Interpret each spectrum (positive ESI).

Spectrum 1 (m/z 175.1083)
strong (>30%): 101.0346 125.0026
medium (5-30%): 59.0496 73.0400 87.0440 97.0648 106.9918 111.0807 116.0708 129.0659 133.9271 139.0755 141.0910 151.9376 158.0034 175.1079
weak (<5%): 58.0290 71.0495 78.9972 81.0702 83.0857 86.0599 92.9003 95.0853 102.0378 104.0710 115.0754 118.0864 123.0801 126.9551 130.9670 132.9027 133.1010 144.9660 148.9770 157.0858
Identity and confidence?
C7H15N2O3+; most likely C7H14N2O3 as [M+H]+. No structure assigned. Estimated probability 0.79. Eluted at 487 s.
Annotated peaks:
59.0496 C3H7O+
73.0400 C2H5N2O+
87.0440 C4H7O2+
97.0648 C6H9O+
101.0346 C3H5N2O2+
104.0710 C4H10NO2+
116.0708 C5H10NO2+
118.0864 C5H12NO2+
129.0659 C5H9N2O2+
175.1079 C7H15N2O3+ (precursor)
Possible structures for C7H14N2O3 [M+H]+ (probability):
4,5-diethoxyimidazolidin-2-one, CCOC1NC(=O)NC1OCC: 0.33
not listed: 0.67

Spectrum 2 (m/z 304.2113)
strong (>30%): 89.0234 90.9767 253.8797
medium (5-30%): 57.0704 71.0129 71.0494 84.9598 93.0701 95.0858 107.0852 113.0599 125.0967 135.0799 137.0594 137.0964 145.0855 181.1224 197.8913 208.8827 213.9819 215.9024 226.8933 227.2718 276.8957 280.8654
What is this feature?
Best ion formula, uncertain: C15H30NO5+. This spectrum alone may not be enough to confirm it. Estimated probability 0.63. Eluted at 493 s.
Annotated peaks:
57.0704 C4H9+
71.0129 C3H3O2+
71.0494 C4H7O+
89.0234 C3H5O3+
93.0701 C7H9+
95.0858 C7H11+
107.0852 C8H11+
113.0599 C6H9O2+
137.0594 C8H9O2+
137.0964 C9H13O+
145.0855 C7H13O3+

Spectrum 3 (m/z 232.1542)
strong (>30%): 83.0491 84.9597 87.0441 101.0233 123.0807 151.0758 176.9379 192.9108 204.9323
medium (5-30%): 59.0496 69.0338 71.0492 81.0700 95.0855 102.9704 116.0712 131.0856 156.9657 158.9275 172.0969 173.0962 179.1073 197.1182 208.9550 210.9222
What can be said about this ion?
C11H22NO4+; most likely C11H18O4 as [M+NH4]+. No structure assigned. Estimated probability 0.80. Eluted at 509 s.
Annotated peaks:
59.0496 C3H7O+
69.0338 C4H5O+
71.0492 C4H7O+
81.0700 C6H9+
83.0491 C5H7O+
87.0441 C4H7O2+
95.0855 C7H11+
101.0233 C4H5O3+
131.0856 C10H11+
151.0758 C9H11O2+
172.0969 C8H14NO3+
179.1073 C11H15O2+
197.1182 C11H17O3+

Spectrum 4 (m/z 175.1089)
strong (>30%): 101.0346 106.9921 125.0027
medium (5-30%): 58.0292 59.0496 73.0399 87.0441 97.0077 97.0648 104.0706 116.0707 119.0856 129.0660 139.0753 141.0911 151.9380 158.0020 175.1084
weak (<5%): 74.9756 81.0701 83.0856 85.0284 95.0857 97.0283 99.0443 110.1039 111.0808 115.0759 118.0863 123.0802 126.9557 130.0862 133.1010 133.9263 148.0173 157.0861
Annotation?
Losses from the precursor: C2H6O to 129.0660. Fragments with one fitting formula: 129.0660 C5H9N2O2+, 119.0856 C9H11+, 116.0707 C5H10NO2+, 104.0706 C4H10NO2+, 101.0346 C3H5N2O2+, 97.0648 C6H9O+, 87.0441 C4H7O2+, 73.0399 C2H5N2O+, 59.0496 C3H7O+, 58.0292 C2H4NO+. Eluted at 509 s.

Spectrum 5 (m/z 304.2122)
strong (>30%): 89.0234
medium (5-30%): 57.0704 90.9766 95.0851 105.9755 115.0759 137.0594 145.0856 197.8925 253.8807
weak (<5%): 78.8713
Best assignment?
Fragments with one fitting formula: 115.0759 C6H11O2+, 95.0851 C7H11+, 89.0234 C3H5O3+, 57.0704 C4H9+. Candidate ion formulas, none certain: C15H30NO5+ (score 0.47, explains 61%). Eluted at 520 s.

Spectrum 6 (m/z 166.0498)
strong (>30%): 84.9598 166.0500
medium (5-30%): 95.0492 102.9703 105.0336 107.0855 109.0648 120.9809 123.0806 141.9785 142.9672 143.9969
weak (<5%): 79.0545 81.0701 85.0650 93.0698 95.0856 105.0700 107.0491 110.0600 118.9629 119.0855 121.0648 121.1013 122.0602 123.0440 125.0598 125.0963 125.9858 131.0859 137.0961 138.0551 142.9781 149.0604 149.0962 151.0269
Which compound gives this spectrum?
Best ion formula, uncertain: C8H8NO3+. This spectrum alone may not be enough to confirm it. Much of the strong signal is not assigned to this ion. Eluted at 540 s.

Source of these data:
Sample origin: Homo sapiens
MS platform: Q Exactive
Method: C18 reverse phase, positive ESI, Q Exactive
Time: day 5
Material: oral cavity swab
Extract: ethanol-water (9:1)
